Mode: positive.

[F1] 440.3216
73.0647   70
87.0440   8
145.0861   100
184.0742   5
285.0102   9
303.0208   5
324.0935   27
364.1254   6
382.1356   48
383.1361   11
Fragments with one fitting formula: 145.0861 C7H13O3+, 87.0440 C4H7O2+, 73.0647 C4H9O+. tR 12.5 min.

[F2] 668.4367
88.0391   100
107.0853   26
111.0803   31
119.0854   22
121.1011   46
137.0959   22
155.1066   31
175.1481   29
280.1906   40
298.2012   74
Ion formula probably C36H62NO10+. (p = 0.85). tR 12.5 min.
Assigned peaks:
- m/z 88.0391 C3H6NO2+
- m/z 107.0853 C8H11+
- m/z 111.0803 C7H11O+
- m/z 119.0854 C9H11+
- m/z 121.1011 C9H13+
- m/z 137.0959 C9H13O+
- m/z 155.1066 C9H15O2+
- m/z 175.1481 C13H19+
- m/z 280.1906 C16H26NO3+
- m/z 298.2012 C16H28NO4+

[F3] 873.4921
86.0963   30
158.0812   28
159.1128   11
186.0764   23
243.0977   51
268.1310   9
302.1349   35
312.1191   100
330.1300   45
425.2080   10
Ion formula probably C39H69N8O14+. (p = 0.56). tR 12.6 min.
Assigned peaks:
- m/z 86.0963 C5H12N+
- m/z 158.0812 C7H12NO3+
- m/z 159.1128 C7H15N2O2+
- m/z 186.0764 C8H12NO4+
- m/z 243.0977 C10H15N2O5+
- m/z 268.1310 C13H14N7+
- m/z 312.1191 C13H18N3O6+

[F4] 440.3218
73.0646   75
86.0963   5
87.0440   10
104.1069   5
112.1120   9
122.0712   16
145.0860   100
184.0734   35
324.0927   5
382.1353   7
Fragments with one fitting formula: 145.0860 C7H13O3+, 122.0712 C6H8N3+, 112.1120 C7H14N+, 104.1069 C5H14NO+, 87.0440 C4H7O2+, 86.0963 C5H12N+, 73.0646 C4H9O+. tR 12.6 min.

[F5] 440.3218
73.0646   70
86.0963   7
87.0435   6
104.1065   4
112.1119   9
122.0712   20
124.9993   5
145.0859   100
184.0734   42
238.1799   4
Fragments with one fitting formula: 145.0859 C7H13O3+, 122.0712 C6H8N3+, 112.1119 C7H14N+, 87.0435 C4H7O2+, 86.0963 C5H12N+, 73.0646 C4H9O+. tR 12.7 min.

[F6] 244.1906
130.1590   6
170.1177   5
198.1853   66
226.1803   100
Tentatively 5-(dibutylamino)-5-oxopentanoic acid, CCCCN(CCCC)C(=O)CCCC(=O)O (C13H25NO3, [M+H]+). Class: Fatty Acyls. (p = 0.52). tR 12.7 min.
Assigned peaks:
- m/z 130.1590 C8H20N+
- m/z 170.1177 C9H16NO2+ (C4H10O lost)
- m/z 198.1853 C12H24NO+ (CH2O2 lost)
- m/z 226.1803 C13H24NO2+ (H2O lost)
Candidates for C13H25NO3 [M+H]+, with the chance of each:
- 0.52 5-(dibutylamino)-5-oxopentanoic acid, CCCCN(CCCC)C(=O)CCCC(=O)O
- 0.05 5-[bis(2-methylpropyl)amino]-5-oxopentanoic acid, CC(C)CN(CC(C)C)C(=O)CCCC(=O)O
- 0.43 not listed

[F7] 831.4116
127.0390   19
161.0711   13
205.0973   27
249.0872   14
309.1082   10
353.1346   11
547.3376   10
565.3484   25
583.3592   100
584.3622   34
Fragments with one fitting formula: 127.0390 C6H7O3+. tR 12.7 min.

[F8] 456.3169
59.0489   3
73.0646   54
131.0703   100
Ion C21H46NO9+, likely [M+NH4]+ of C21H42O9; structure open. (p = 0.88). tR 12.8 min.
Assigned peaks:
- m/z 73.0646 C4H9O+
- m/z 131.0703 C6H11O3+

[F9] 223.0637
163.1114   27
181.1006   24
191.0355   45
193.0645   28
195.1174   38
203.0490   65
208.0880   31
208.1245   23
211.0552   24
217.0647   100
No confident match or formula. tR 12.9 min.

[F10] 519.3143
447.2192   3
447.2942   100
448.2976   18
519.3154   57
Ion C24H48NaO10+, likely [M+Na]+ of C24H48O10; structure open. Class: Carboxylic acids and derivatives. (p = 0.85). tR 13.0 min.
Candidates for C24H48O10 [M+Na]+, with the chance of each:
- 0.22 CC(O)COC(C)COC(C)COC(C)COC(C)COC(C)COC(C)COCCC(=O)O
- 0.04 CC(O)COC(C)COC(C)COC(C)COC(C)COC(C)COC(C)COC(C)C(=O)O (in silico)
- 0.03 CCCCCCCOCCOCCOCCOCCOCCOCCOCCOCCC(=O)O
- 0.03 CC(CO)OCC(C)OCC(C)OCC(C)OCC(C)OCC(C)OCC(C)OCCC(=O)O (in silico)
- 0.68 not listed

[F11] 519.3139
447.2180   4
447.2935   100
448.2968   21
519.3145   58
Ion C24H48NaO10+, likely [M+Na]+ of C24H48O10; structure open. Class: Carboxylic acids and derivatives. (p = 0.85). tR 13.0 min.
Assigned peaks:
- m/z 447.2935 C21H44NaO8+ (C3H4O2 lost)
- m/z 519.3145 C24H48NaO10+ (precursor)
Candidates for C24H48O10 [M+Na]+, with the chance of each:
- 0.22 CC(O)COC(C)COC(C)COC(C)COC(C)COC(C)COC(C)COCCC(=O)O
- 0.04 CC(O)COC(C)COC(C)COC(C)COC(C)COC(C)COC(C)COC(C)C(=O)O (in silico)
- 0.03 CCCCCCCOCCOCCOCCOCCOCCOCCOCCOCCC(=O)O
- 0.03 CC(CO)OCC(C)OCC(C)OCC(C)OCC(C)OCC(C)OCC(C)OCCC(=O)O (in silico)
- 0.68 not listed

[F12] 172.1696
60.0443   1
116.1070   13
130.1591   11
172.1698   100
[M+H]+ of C10H21NO, probably N,N-Dibutylacetamide, CCCCN(CCCC)C(C)=O. (p = 0.71). tR 13.0 min.
Assigned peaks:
- m/z 60.0443 C2H6NO+
- m/z 116.1070 C6H14NO+ (*N(CCCC)C(C)=O)
- m/z 130.1591 C8H20N+ (C2H2O lost)
- m/z 172.1698 C10H22NO+ (precursor)
Candidates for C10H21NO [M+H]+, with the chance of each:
- 0.71 N,N-Dibutylacetamide, CCCCN(CCCC)C(C)=O
- 0.29 not listed

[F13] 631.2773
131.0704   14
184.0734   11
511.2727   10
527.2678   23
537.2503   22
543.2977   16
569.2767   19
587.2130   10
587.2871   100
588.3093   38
Mass differences fit CO2 to 587.2871. Fragments with one fitting formula: 131.0704 C6H11O3+. tR 13.1 min.

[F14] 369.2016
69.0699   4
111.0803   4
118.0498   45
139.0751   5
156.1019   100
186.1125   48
Tentative formulas, best first: C18H29N2O6+ 0.84. Top candidate: [M+H]+ of C18H28N2O6. Assuming C18H29N2O6+: assigned ions: 186.1125 C9H16NO3+, 156.1019 C8H14NO2+, 139.0751 C8H11O2+, 118.0498 C4H8NO3+. tR 13.1 min.

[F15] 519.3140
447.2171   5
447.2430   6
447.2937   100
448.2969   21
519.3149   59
Ion C24H48NaO10+, likely [M+Na]+ of C24H48O10; structure open. Class: Carboxylic acids and derivatives. (p = 0.85). tR 13.1 min.
Candidates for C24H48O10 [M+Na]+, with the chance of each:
- 0.22 CC(O)COC(C)COC(C)COC(C)COC(C)COC(C)COC(C)COCCC(=O)O
- 0.04 CC(O)COC(C)COC(C)COC(C)COC(C)COC(C)COC(C)COC(C)C(=O)O (in silico)
- 0.03 CCCCCCCOCCOCCOCCOCCOCCOCCOCCOCCC(=O)O
- 0.03 CC(CO)OCC(C)OCC(C)OCC(C)OCC(C)OCC(C)OCC(C)OCCC(=O)O (in silico)
- 0.68 not listed

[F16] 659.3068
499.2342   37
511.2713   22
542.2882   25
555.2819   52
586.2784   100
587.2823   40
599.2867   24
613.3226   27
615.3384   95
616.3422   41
Ion C36H43N4O8+, likely [M+H]+ of C36H42N4O8; structure open. Class: Tetrapyrroles and derivatives. This scan alone may not settle the call. (p = 0.87). tR 13.2 min.
Assigned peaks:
- m/z 511.2713 C31H35N4O3+
- m/z 555.2819 C29H39N4O7+
- m/z 599.2867 C34H39N4O6+ (C2H4O2 lost)

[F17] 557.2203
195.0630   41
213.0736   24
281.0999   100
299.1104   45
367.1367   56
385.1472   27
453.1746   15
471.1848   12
[M+Na]+ of C24H38O13, probably CC(O)CC(=O)OC(C)CC(=O)OC(C)CC(=O)OC(C)CC(=O)OC(C)CC(=O)OC(C)CC(=O)O. Class: Carboxylic acids and derivatives. (p = 0.79). tR 13.2 min.
Assigned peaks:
- m/z 195.0630 C8H12NaO4+
- m/z 213.0736 C8H14NaO5+
- m/z 281.0999 C12H18NaO6+
- m/z 299.1104 C12H20NaO7+
- m/z 367.1367 C16H24NaO8+
- m/z 385.1472 C16H26NaO9+
- m/z 453.1746 C22H29O10+
Candidates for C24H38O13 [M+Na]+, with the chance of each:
- 0.79 CC(O)CC(=O)OC(C)CC(=O)OC(C)CC(=O)OC(C)CC(=O)OC(C)CC(=O)OC(C)CC(=O)O
- 0.21 not listed

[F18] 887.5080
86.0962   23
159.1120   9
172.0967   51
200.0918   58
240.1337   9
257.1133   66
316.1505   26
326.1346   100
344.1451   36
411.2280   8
Fragments with one fitting formula: 172.0967 C8H14NO3+, 86.0962 C5H12N+. Often a marker: 86.0962 (leucine or isoleucine immonium); isomers are possible. tR 13.3 min.

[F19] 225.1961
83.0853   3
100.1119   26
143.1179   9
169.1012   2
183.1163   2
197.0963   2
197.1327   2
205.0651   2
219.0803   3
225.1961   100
[M+H]+ of C13H24N2O, probably Dicyclohexylurea, O=C(NC1CCCCC1)NC1CCCCC1. Class: Organic carbonic acids and derivatives. (p = 0.85). tR 13.7 min.
Assigned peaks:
- m/z 83.0853 C6H11+ (*C1CCCCC1)
- m/z 100.1119 C6H14N+ (*NC1CCCCC1)
- m/z 143.1179 C7H15N2O+ (*NC(=O)NC1CCCCC1)
- m/z 225.1961 C13H25N2O+ (precursor)
Candidates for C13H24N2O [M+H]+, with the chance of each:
- 0.85 Dicyclohexylurea, O=C(NC1CCCCC1)NC1CCCCC1
- 0.15 not listed

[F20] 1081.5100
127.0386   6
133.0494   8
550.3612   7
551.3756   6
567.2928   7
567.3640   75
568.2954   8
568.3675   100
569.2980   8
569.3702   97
Fragments with one fitting formula: 133.0494 C5H9O4+, 127.0386 C6H7O3+. tR 13.9 min.

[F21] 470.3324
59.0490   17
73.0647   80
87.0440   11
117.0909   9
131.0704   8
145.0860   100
Ion C22H48NO9+, likely [M+NH4]+ of C22H44O9; structure open. (p = 0.90). tR 14.0 min.
Assigned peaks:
- m/z 59.0490 C3H7O+
- m/z 73.0647 C4H9O+
- m/z 87.0440 C4H7O2+
- m/z 117.0909 C6H13O2+
- m/z 131.0704 C6H11O3+
- m/z 145.0860 C7H13O3+

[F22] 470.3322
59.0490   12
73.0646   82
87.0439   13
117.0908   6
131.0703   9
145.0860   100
Ion C22H48NO9+, likely [M+NH4]+ of C22H44O9; structure open. (p = 0.90). tR 14.0 min.
Assigned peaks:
- m/z 59.0490 C3H7O+
- m/z 73.0646 C4H9O+
- m/z 87.0439 C4H7O2+
- m/z 117.0908 C6H13O2+
- m/z 131.0703 C6H11O3+
- m/z 145.0860 C7H13O3+

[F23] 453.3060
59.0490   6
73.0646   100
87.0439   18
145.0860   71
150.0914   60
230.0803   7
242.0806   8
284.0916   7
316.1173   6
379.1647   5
Ion formula probably C22H45O9+. This ion alone may not settle the call. (p = 0.86). tR 14.0 min.
Assigned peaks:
- m/z 59.0490 C3H7O+
- m/z 73.0646 C4H9O+
- m/z 87.0439 C4H7O2+
- m/z 145.0860 C7H13O3+

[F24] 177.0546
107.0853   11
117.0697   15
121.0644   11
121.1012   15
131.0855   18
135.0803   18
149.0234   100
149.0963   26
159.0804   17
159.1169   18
Tentatively Monoethyl phthalate, CCOC(=O)c1ccccc1C(=O)O (C10H10O4, [M+H-H2O]+). (p = 0.63). tR 14.0 min.
Assigned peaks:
- m/z 121.0644 C8H9O+ (C2O2 lost)
- m/z 149.0234 C8H5O3+ (C2H4 lost)
Candidates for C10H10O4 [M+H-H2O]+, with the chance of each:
- 0.63 Monoethyl phthalate, CCOC(=O)c1ccccc1C(=O)O
- 0.37 not listed

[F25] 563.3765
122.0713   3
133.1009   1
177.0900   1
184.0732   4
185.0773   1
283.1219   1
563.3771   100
Fragments with one fitting formula: 133.1009 C10H13+, 122.0713 C6H8N3+. tR 14.1 min.

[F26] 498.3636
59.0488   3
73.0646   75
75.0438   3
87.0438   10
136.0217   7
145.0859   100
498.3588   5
Ion formula probably C24H52NO9+. The call may need more than this one scan. (p = 0.69). tR 14.1 min.
Assigned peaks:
- m/z 73.0646 C4H9O+
- m/z 87.0438 C4H7O2+
- m/z 145.0859 C7H13O3+
- m/z 498.3588 C24H52NO9+ (precursor)

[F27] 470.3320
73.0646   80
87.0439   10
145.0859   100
Ion C22H48NO9+, likely [M+NH4]+ of C22H44O9; structure open. (p = 0.90). tR 14.1 min.
Assigned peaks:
- m/z 73.0646 C4H9O+
- m/z 87.0439 C4H7O2+
- m/z 145.0859 C7H13O3+

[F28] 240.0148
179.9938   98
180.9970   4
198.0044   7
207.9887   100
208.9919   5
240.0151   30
[M+H]+ of C10H9NO2S2, probably methyl 2-(1,3-benzothiazol-2-ylsulfanyl)acetate, COC(=O)CSc1nc2ccccc2s1. Class: Benzothiazoles. (p = 0.80). tR 14.1 min.
Assigned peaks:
- m/z 179.9938 C8H6NS2+ (*CSc1nc2ccccc2s1)
- m/z 198.0044 C8H8NOS2+ (C2H2O lost)
- m/z 207.9887 C9H6NOS2+ (CH4O lost)
- m/z 240.0151 C10H10NO2S2+ (precursor)
Candidates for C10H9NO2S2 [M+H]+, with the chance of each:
- 0.80 methyl 2-(1,3-benzothiazol-2-ylsulfanyl)acetate, COC(=O)CSc1nc2ccccc2s1
- 0.20 not listed

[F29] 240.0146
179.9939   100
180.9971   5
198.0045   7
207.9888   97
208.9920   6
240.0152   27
[M+H]+ of C10H9NO2S2, probably methyl 2-(1,3-benzothiazol-2-ylsulfanyl)acetate, COC(=O)CSc1nc2ccccc2s1. Class: Benzothiazoles. (p = 0.80). tR 14.1 min.
Assigned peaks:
- m/z 179.9939 C8H6NS2+ (*CSc1nc2ccccc2s1)
- m/z 198.0045 C8H8NOS2+ (C2H2O lost)
- m/z 207.9888 C9H6NOS2+ (CH4O lost)
- m/z 240.0152 C10H10NO2S2+ (precursor)
Candidates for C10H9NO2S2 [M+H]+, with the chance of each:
- 0.80 methyl 2-(1,3-benzothiazol-2-ylsulfanyl)acetate, COC(=O)CSc1nc2ccccc2s1
- 0.20 not listed

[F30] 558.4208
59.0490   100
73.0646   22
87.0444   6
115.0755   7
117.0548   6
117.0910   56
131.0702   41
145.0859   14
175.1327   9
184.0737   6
[M+NH4]+ of C27H56O10, probably PPG (9), CC(O)COC(C)COC(C)COC(C)COC(C)COC(C)COC(C)COC(C)COC(C)CO. Class: Organooxygen compounds. (p = 0.76). tR 14.2 min.
Assigned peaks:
- m/z 59.0490 C3H7O+
- m/z 73.0646 C4H9O+
- m/z 87.0444 C4H7O2+
- m/z 115.0755 C6H11O2+
- m/z 117.0548 C5H9O3+
- m/z 117.0910 C6H13O2+
- m/z 131.0702 C6H11O3+
- m/z 145.0859 C7H13O3+
- m/z 175.1327 C9H19O3+
Candidates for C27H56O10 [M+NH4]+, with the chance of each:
- 0.76 PPG (9), CC(O)COC(C)COC(C)COC(C)COC(C)COC(C)COC(C)COC(C)COC(C)CO
- 0.24 not listed

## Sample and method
Source given for the study: environmental samples
MS platform: Q Exactive
Preparation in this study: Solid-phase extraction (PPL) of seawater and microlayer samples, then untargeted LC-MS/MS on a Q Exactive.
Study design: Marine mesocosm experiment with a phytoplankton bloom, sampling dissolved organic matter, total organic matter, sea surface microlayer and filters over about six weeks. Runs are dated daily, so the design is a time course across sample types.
Setting: seaspray mesocosm
Extract: solid-phase extraction (PPL)
Material: total organic matter
Study: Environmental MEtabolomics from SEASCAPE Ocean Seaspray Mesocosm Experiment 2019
